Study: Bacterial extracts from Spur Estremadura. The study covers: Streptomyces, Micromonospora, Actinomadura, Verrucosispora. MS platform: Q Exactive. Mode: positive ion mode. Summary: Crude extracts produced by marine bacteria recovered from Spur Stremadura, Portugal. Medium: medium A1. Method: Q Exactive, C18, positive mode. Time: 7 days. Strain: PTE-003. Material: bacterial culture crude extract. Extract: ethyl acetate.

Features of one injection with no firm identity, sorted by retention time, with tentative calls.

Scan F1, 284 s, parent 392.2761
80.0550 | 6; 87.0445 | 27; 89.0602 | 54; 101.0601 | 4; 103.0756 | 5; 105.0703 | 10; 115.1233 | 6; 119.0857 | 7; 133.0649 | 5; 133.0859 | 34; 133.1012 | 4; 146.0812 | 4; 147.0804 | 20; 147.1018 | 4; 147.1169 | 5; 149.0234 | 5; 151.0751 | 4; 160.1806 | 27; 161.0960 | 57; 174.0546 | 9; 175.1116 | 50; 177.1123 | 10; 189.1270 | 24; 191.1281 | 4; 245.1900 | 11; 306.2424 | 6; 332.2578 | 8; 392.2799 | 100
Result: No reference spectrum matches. Candidate ion formulas, none certain: C18H38N3O6+, score 0.15. Fragments with one fitting formula: 160.1806 C8H22N3+, 147.1169 C11H15+, 146.0812 C6H12NO3+, 133.1012 C10H13+, 119.0857 C9H11+, 115.1233 C6H15N2+, 105.0703 C8H9+, 89.0602 C4H9O2+, 87.0445 C4H7O2+. Possible markers: 89.0602 (polyethylene glycol unit).

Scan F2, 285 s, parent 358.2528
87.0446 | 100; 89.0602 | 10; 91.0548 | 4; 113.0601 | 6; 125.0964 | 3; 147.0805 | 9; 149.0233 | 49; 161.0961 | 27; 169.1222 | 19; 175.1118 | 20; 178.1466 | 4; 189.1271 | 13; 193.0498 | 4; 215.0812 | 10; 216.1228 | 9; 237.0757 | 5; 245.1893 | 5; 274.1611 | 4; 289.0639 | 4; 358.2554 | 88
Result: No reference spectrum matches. No confident formula. Fragments with one fitting formula: 89.0602 C4H9O2+, 87.0446 C4H7O2+.

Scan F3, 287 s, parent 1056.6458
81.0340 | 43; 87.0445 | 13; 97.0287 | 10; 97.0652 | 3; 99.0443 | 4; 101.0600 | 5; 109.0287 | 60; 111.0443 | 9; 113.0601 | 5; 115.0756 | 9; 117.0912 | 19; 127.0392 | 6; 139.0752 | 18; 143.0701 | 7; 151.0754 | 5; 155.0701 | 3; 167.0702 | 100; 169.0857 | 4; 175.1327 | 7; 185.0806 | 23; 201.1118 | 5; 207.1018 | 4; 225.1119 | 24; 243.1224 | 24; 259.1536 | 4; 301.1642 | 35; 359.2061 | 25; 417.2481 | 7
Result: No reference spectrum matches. No confident formula. Fragments with one fitting formula: 87.0445 C4H7O2+, 81.0340 C5H5O+.

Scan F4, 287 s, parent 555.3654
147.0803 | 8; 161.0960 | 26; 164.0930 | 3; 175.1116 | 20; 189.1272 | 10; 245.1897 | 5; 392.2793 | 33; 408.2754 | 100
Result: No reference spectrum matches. Candidate ion formulas, none certain: C29H51N2O8+, score 0.15.

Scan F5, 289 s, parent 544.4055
75.0447 | 56 = C3H7O2+; 85.0653 | 6 = C5H9O+; 87.0445 | 6 = C4H7O2+; 89.0601 | 4 = C4H9O2+; 91.0395 | 6 = C3H7O3+; 97.0652 | 19 = C6H9O+; 99.0808 | 31 = C6H11O+; 101.0965 | 5 = C6H13O+; 113.0600 | 32 = C6H9O2+; 115.0756 | 76 = C6H11O2+; 117.0912 | 48 = C6H13O2+; 131.0706 | 4 = C6H11O3+; 133.0859 | 100 = C6H13O3+; 173.1171 | 66 = C9H17O3+; 175.1329 | 12 = C9H19O3+; 191.1276 | 66 = C9H19O4+; 231.1593 | 9 = C12H23O4+; 249.1695 | 32 = C12H25O5+; 307.2115 | 19; 365.2530 | 10; 441.3070 | 5 = C21H45O9+; 499.3473 | 40 = C24H51O10+ (loss of C2H7N); 544.3991 | 9
Result: Likely formula C26H54O10 ([M+NH4]+, ion C26H58NO10+). Estimated probability 0.86.

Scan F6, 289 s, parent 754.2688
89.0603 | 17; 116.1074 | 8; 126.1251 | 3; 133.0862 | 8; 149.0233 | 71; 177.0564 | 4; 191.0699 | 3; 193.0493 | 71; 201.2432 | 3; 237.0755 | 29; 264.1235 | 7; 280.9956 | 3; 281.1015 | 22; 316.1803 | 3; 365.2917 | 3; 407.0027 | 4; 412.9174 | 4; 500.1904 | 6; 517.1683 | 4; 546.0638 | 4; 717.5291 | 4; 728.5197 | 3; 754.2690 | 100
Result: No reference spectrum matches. Candidate ion formulas, none certain: C38H44NO15+, score 0.14. Fragments with one fitting formula: 89.0603 C4H9O2+. Possible markers: 89.0603 (polyethylene glycol unit).

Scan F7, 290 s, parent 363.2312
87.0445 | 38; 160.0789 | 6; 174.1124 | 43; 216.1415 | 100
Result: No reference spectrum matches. Candidate ion formulas, none certain: C17H35N2O4S+, score 0.26. Fragments with one fitting formula: 87.0445 C4H7O2+.

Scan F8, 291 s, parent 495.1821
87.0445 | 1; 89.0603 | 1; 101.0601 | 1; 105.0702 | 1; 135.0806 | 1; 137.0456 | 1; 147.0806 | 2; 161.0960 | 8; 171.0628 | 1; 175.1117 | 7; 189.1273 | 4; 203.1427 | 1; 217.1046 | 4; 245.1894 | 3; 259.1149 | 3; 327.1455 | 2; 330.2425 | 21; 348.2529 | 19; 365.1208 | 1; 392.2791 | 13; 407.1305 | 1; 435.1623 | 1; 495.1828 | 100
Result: Ion formula C22H32NaO11+; adduct and structure open. Another ion of the same compound would help confirm this.

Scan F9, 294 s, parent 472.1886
89.0602 | 1; 96.0448 | 18 = C5H6NO+; 107.0494 | 3 = C7H7O+; 109.0525 | 7 = C6H7NO+•; 135.0804 | 17 = C9H11O+; 136.0756 | 1; 147.1013 | 1 = C7H15O3+; 152.0705 | 7 = C8H10NO2+; 161.0958 | 1; 173.0959 | 1 = C12H13O+; 183.0570 | 2 = C10H12ClO+; 191.1065 | 3 = C12H15O2+; 227.0831 | 10 = C12H16ClO2+; 300.1014 | 1 = C14H19ClNO4+; 436.2115 | 7 = C26H30NO5+ (loss of HCl); 472.1884 | 100 = precursor
Result: Ion formula probably C26H31ClNO5+. Estimated probability 0.58.

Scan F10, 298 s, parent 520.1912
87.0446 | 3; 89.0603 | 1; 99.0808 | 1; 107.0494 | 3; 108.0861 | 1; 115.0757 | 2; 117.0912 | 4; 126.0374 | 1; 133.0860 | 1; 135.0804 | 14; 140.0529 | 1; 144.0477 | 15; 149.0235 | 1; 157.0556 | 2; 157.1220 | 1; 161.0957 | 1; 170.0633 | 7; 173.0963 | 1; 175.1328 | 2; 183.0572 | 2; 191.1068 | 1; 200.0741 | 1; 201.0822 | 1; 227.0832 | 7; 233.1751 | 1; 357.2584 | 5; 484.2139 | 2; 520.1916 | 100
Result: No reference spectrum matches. No confident formula. Mass differences fit HCl to 484.2139. Fragments with one fitting formula: 89.0603 C4H9O2+, 87.0446 C4H7O2+.

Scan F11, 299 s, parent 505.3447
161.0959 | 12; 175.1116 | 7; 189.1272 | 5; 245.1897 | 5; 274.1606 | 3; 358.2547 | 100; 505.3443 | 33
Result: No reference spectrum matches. Candidate ion formulas, none certain: C32H45N2O3+, score 0.10.

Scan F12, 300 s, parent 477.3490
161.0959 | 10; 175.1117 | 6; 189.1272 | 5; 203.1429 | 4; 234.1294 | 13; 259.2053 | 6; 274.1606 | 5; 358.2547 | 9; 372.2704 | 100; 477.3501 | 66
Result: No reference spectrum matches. Candidate ion formulas, none certain: C31H45N2O2+, score 0.26.

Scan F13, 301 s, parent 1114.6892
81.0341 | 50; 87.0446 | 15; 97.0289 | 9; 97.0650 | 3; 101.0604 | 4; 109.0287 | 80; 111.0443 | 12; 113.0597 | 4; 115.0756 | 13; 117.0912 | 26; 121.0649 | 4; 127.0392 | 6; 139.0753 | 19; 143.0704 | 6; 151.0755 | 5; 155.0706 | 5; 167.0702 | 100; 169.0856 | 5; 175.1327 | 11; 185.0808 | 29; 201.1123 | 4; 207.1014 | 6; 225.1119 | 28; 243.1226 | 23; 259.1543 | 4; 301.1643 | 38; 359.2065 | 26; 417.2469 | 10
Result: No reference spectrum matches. No confident formula. Fragments with one fitting formula: 87.0446 C4H7O2+, 81.0341 C5H5O+.

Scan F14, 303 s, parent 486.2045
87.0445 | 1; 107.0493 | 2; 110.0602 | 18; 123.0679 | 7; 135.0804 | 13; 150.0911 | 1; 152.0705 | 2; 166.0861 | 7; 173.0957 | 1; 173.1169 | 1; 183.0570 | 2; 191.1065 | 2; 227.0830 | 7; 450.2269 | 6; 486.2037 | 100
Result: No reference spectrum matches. No confident formula. Mass differences fit HCl to 450.2269. Fragments with one fitting formula: 87.0445 C4H7O2+.

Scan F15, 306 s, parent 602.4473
75.0447 | 50 = C3H7O2+; 85.0653 | 10 = C5H9O+; 87.0446 | 14 = C4H7O2+; 87.0810 | 3; 89.0602 | 9 = C4H9O2+; 91.0395 | 6 = C3H7O3+; 97.0652 | 22 = C6H9O+; 99.0808 | 29 = C6H11O+; 101.0964 | 4 = C6H13O+; 113.0600 | 33 = C6H9O2+; 115.0756 | 77 = C6H11O2+; 117.0912 | 56 = C6H13O2+; 129.0909 | 10 = C7H13O2+; 131.0703 | 3; 133.0859 | 100 = C6H13O3+; 173.1171 | 71 = C9H17O3+; 175.1326 | 17 = C9H19O3+; 191.1277 | 57 = C9H19O4+; 231.1592 | 10 = C12H23O4+; 249.1694 | 28 = C12H25O5+; 307.2115 | 21 = C15H31O6+; 365.1210 | 3; 365.2536 | 8; 366.1246 | 4; 557.3904 | 21 = C27H57O11+ (loss of C2H7N)
Result: Ion formula probably C29H64NO11+. Estimated probability 0.53.

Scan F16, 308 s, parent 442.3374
99.0808 | 5 = C6H11O+; 101.0965 | 4; 115.0756 | 15 = C6H11O2+; 117.0912 | 100 = C6H13O2+; 175.1328 | 44 = C9H19O3+; 233.1746 | 16 = C12H25O4+; 291.2162 | 4; 425.3105 | 15 = C21H45O8+ (loss of NH3)
Result: [M+NH4]+ of C21H44O8, probably PPG (7), CC(O)COC(C)COC(C)COC(C)COC(C)COC(C)COC(C)CO. Likely class: Organooxygen compounds. Estimated probability 0.76.
Possible structures for C21H44O8 [M+NH4]+ (probability): PPG (7), CC(O)COC(C)COC(C)COC(C)COC(C)COC(C)COC(C)CO: 76%; CC(O)COCC(C)OCC(C)OCC(C)OCC(C)OCC(C)OCC(C)O: 4%; other: 20%

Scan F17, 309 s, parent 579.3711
89.0602 | 13 = C4H9O2+; 133.0859 | 2 = C6H13O3+; 149.0232 | 39 = C8H5O3+; 193.0494 | 14 = C10H9O4+; 237.0755 | 5 = C12H13O5+; 281.1016 | 5; 473.1439 | 5; 579.3712 | 100 = precursor
Result: Likely formula C27H56O11 ([M+Na]+, ion C27H56NaO11+). Another ion of the same compound would help confirm this. Estimated probability 0.77.

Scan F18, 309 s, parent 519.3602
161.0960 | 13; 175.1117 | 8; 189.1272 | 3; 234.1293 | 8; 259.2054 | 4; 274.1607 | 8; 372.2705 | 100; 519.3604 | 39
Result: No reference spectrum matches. Candidate ion formulas, none certain: C33H47N2O3+, score 0.09.

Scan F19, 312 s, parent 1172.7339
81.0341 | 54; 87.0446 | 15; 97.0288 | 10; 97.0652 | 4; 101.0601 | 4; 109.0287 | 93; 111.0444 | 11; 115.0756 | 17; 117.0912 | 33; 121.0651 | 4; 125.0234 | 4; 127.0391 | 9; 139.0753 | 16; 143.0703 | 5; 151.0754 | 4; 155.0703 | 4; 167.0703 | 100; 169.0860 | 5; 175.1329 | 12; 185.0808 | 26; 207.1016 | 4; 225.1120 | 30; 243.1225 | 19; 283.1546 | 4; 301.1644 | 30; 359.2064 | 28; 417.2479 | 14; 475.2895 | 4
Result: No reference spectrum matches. No confident formula. Fragments with one fitting formula: 87.0446 C4H7O2+, 81.0341 C5H5O+.
